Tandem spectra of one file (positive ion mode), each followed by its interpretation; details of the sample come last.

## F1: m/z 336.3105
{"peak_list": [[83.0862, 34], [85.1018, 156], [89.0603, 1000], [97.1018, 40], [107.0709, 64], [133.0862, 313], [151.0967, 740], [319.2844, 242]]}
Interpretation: [M+NH4]+ of C18H38O4; probably Triethylene Glycol Monododecyl Ether, CCCCCCCCCCCCOCCOCCOCCO or a near isomer. Estimated probability 0.72. Eluted at 654 s.
Candidates for C18H38O4 [M+NH4]+, with the chance of each: Triethylene Glycol Monododecyl Ether, CCCCCCCCCCCCOCCOCCOCCO (0.72) | 2-[2-[2-(10-methylundecoxy)ethoxy]ethoxy]ethanol, CC(C)CCCCCCCCCOCCOCCOCCO (0.06) | 2-[2-[2-(3-methylundecoxy)ethoxy]ethoxy]ethanol, CCCCCCCCC(C)CCOCCOCCOCCO (0.05) | 2-[2-[2-(9-methylundecoxy)ethoxy]ethoxy]ethanol, CCC(C)CCCCCCCCOCCOCCOCCO (0.04) | 2-[2-[2-(5-methylundecoxy)ethoxy]ethoxy]ethanol, CCCCCCC(C)CCCCOCCOCCOCCO (0.03) | not listed (0.10)
Peak assignments: 319.2844: C18H39O4+ loss of NH3 | 151.0967: C6H15O4+ | 107.0709: C4H11O3+ | 97.1018: C7H13+ | 85.1018: C6H13+

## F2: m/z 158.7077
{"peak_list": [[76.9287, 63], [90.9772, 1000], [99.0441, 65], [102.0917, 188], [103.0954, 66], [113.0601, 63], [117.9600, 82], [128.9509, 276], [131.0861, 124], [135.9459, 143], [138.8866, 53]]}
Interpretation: Likely inorganic or metal-containing ion. Estimated probability 0.80. Eluted at 574 s.

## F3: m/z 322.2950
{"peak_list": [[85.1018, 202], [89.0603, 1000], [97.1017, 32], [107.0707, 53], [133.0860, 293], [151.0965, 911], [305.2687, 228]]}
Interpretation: Tentatively 2-[2-(2-undecoxyethoxy)ethoxy]ethanol, CCCCCCCCCCCOCCOCCOCCO or a related isomer (C17H36O4, [M+NH4]+). Class: Organooxygen compounds. Estimated probability 0.69. Eluted at 638 s.
Candidates for C17H36O4 [M+NH4]+, with the chance of each: 2-[2-(2-undecoxyethoxy)ethoxy]ethanol, CCCCCCCCCCCOCCOCCOCCO (0.69) | 2-[2-[2-(9-methyldecoxy)ethoxy]ethoxy]ethanol, CC(C)CCCCCCCCOCCOCCOCCO (0.07) | not listed (0.24)
Peak assignments: 305.2687: C17H37O4+ loss of NH3 | 151.0965: C6H15O4+ | 107.0707: C4H11O3+ | 85.1018: C6H13+

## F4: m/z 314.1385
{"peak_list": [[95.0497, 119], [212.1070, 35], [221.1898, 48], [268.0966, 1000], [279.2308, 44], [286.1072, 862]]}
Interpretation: [M+H]+ of C18H19NO4, probably Coumarin 314, CCOC(=O)c1cc2cc3c4c(c2oc1=O)CCCN4CCC3. Class: Coumarins and derivatives. Estimated probability 0.88. Eluted at 641 s.
Candidates for C18H19NO4 [M+H]+, with the chance of each: Coumarin 314, CCOC(=O)c1cc2cc3c4c(c2oc1=O)CCCN4CCC3 (0.88) | not listed (0.12)
Peak assignments: 286.1072: C16H16NO4+ loss of C2H4 | 268.0966: C16H14NO3+ loss of C2H6O | 95.0497: C6H7O+

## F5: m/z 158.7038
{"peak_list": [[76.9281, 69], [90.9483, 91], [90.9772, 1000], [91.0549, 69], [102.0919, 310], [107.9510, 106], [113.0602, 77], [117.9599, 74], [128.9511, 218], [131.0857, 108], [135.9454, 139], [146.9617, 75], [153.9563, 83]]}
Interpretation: Likely inorganic or metal-containing ion. Estimated probability 0.65. Eluted at 573 s.

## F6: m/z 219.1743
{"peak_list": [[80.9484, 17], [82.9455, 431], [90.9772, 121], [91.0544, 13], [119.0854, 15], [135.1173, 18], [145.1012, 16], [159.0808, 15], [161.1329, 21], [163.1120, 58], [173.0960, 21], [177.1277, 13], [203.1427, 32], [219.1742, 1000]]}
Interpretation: The ion is C15H23O+. Eluted at 627 s.

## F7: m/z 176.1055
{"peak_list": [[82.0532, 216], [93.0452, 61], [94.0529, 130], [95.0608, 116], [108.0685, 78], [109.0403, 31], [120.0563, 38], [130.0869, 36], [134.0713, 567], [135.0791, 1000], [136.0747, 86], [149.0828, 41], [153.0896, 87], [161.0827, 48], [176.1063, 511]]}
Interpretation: Small ions: 134.0713 C7H8N3+. No confident formula. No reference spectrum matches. Eluted at 653 s.

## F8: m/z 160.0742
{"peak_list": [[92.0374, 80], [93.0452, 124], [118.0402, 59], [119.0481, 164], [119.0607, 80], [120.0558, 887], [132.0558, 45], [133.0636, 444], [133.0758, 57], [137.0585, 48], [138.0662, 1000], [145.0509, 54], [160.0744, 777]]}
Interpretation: Mass differences fit HCN to 133.0636. Small ions: 145.0509 C7H5N4+, 120.0558 C6H6N3+, 119.0607 C7H7N2+, 118.0402 C6H4N3+, 93.0452 C5H5N2+. No confident formula. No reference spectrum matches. Eluted at 677 s.

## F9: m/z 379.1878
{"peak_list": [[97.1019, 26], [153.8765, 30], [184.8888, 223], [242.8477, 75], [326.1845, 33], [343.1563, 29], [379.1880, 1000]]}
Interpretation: Best ion formula, uncertain: C22H28NaO4+. A better scan would help confirm this. Eluted at 634 s.

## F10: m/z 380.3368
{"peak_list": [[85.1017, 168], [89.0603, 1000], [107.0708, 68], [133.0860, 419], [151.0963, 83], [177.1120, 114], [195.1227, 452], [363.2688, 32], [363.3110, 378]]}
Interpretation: [M+NH4]+ of C20H42O5; probably 3,6,9,12-Tetraoxatetracosan-1-ol, CCCCCCCCCCCCOCCOCCOCCOCCO or a near isomer. Class: Organooxygen compounds. Estimated probability 0.83. Eluted at 653 s.
Candidates for C20H42O5 [M+NH4]+, with the chance of each: 3,6,9,12-Tetraoxatetracosan-1-ol, CCCCCCCCCCCCOCCOCCOCCOCCO (0.83) | 2-[2-[2-[2-(3-methylundecoxy)ethoxy]ethoxy]ethoxy]ethanol, CCCCCCCCC(C)CCOCCOCCOCCOCCO (0.06) | not listed (0.11)
Peak assignments: 363.3110: C20H43O5+ loss of NH3 | 195.1227: C8H19O5+ | 151.0963: C6H15O4+ | 107.0708: C4H11O3+ | 85.1017: C6H13+

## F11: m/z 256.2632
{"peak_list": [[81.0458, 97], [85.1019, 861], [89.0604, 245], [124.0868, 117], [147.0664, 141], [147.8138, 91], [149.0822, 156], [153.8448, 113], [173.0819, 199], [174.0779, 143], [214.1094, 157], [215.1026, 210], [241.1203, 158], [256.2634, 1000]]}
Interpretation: The ion is C16H34NO+. Eluted at 658 s.

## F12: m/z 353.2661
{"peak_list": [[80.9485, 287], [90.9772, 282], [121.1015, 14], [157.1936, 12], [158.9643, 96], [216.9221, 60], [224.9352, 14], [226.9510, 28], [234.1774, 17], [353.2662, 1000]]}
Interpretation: The ion is C19H38NaO4+. This ion alone may not settle the call. Eluted at 639 s.

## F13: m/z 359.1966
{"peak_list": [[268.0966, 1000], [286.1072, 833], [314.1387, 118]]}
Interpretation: Best ion formula, uncertain: C20H27N2O4+. Much of the strong signal is not assigned to this ion. Eluted at 574 s.

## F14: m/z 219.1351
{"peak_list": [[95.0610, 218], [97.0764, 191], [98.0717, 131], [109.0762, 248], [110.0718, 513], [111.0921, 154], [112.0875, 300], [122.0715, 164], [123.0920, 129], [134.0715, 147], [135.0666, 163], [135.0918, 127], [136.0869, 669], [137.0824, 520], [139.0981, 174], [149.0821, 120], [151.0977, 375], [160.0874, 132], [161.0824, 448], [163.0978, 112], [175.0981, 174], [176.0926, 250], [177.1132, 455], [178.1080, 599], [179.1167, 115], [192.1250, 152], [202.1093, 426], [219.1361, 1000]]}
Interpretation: Best ion formula, uncertain: C10H15N6+. Estimated probability 0.74. Eluted at 676 s.
Peak assignments: 219.1361: C10H15N6+ precursor | 202.1093: C10H12N5+ loss of NH3 | 192.1250: C9H14N5+ loss of HCN | 175.0981: C9H11N4+ loss of CH4N2 | 163.0978: C8H11N4+ loss of C2H4N2 | 161.0824: C8H9N4+ loss of C2H6N2 | 160.0874: C9H10N3+ loss of CH5N3 | 151.0977: C7H11N4+ loss of C3H4N2 | 149.0821: C7H9N4+ loss of C3H6N2 | 139.0981: C6H11N4+ loss of C4H4N2 | 137.0824: C6H9N4+ loss of C4H6N2 | 136.0869: C7H10N3+ loss of C3H5N3 | 135.0918: C8H11N2+ loss of C2H4N4 | 135.0666: C6H7N4+ loss of C4H8N2 | 134.0715: C7H8N3+ loss of C3H7N3 | 123.0920: C7H11N2+ loss of C3H4N4 | 122.0715: C6H8N3+ loss of C4H7N3 | 112.0875: C5H10N3+ | 111.0921: C6H11N2+ | 110.0718: C5H8N3+ | 109.0762: C6H9N2+ | 98.0717: C4H8N3+ | 97.0764: C5H9N2+ | 95.0610: C5H7N2+

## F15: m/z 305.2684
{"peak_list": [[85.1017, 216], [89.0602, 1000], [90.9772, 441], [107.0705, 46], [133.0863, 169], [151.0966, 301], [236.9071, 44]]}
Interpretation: Tentatively 2-[2-(2-undecoxyethoxy)ethoxy]ethanol, CCCCCCCCCCCOCCOCCOCCO or a related isomer (C17H36O4, [M+H]+). Class: Organooxygen compounds. Estimated probability 0.53. Eluted at 638 s.
Candidates for C17H36O4 [M+H]+, with the chance of each: 2-[2-(2-undecoxyethoxy)ethoxy]ethanol, CCCCCCCCCCCOCCOCCOCCO (0.44) | 2-[2-[2-(8-methyldecoxy)ethoxy]ethoxy]ethanol, CCC(C)CCCCCCCOCCOCCOCCO (0.04) | 2-[2-[2-(2-methyldecoxy)ethoxy]ethoxy]ethanol, CCCCCCCCC(C)COCCOCCOCCO (0.03) | not listed (0.49)
Peak assignments: 151.0966: C6H15O4+ | 107.0705: C4H11O3+ | 85.1017: C6H13+

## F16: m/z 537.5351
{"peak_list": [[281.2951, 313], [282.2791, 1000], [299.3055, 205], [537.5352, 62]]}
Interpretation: [M+H]+ of C34H68N2O2; probably N-[2-(hexadecanoylamino)ethyl]hexadecanamide, CCCCCCCCCCCCCCCC(=O)NCCNC(=O)CCCCCCCCCCCCCCC or a near isomer. Class: Fatty Acyls. Estimated probability 0.73. Eluted at 678 s.
Candidates for C34H68N2O2 [M+H]+, with the chance of each: N-[2-(hexadecanoylamino)ethyl]hexadecanamide, CCCCCCCCCCCCCCCC(=O)NCCNC(=O)CCCCCCCCCCCCCCC (0.73) | 2-hexyl-N-[2-(2-hexyldecanoylamino)ethyl]decanamide, CCCCCCCCC(CCCCCC)C(=O)NCCNC(=O)C(CCCCCC)CCCCCCCC (0.04) | not listed (0.23)
Peak assignments: 537.5352: C34H69N2O2+ precursor | 299.3055: C18H39N2O+ | 282.2791: C18H36NO+ | 281.2951: C18H37N2+

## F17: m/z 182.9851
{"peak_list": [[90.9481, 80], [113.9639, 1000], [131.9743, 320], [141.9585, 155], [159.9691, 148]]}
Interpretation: Likely inorganic or metal-containing ion. Estimated probability 0.80. Eluted at 610 s.

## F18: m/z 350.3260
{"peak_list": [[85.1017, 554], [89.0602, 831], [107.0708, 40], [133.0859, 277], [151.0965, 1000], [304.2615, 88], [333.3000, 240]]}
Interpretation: Tentatively 2-[2-(2-tridecoxyethoxy)ethoxy]ethanol, CCCCCCCCCCCCCOCCOCCOCCO or a related isomer (C19H40O4, [M+NH4]+). Class: Organooxygen compounds. Estimated probability 0.57. Eluted at 651 s.
Candidates for C19H40O4 [M+NH4]+, with the chance of each: 2-[2-(2-tridecoxyethoxy)ethoxy]ethanol, CCCCCCCCCCCCCOCCOCCOCCO (0.57) | not listed (0.43)
Peak assignments: 333.3000: C19H41O4+ loss of NH3 | 151.0965: C6H15O4+ | 107.0708: C4H11O3+ | 85.1017: C6H13+

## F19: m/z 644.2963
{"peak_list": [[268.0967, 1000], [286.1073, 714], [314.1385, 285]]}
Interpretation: Best ion formula, uncertain: C36H42N3O8+. This ion alone may not settle the call. Estimated probability 0.84. Eluted at 574 s.
Peak assignments: 314.1385: C18H20NO4+ | 286.1073: C16H16NO4+ | 268.0967: C16H14NO3+

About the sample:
Instrument: Q Exactive
Study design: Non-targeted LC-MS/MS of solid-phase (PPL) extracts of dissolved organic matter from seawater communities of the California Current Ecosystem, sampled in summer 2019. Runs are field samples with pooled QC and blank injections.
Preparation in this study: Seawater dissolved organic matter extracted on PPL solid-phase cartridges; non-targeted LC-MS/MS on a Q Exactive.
Run type: pooled QC
Data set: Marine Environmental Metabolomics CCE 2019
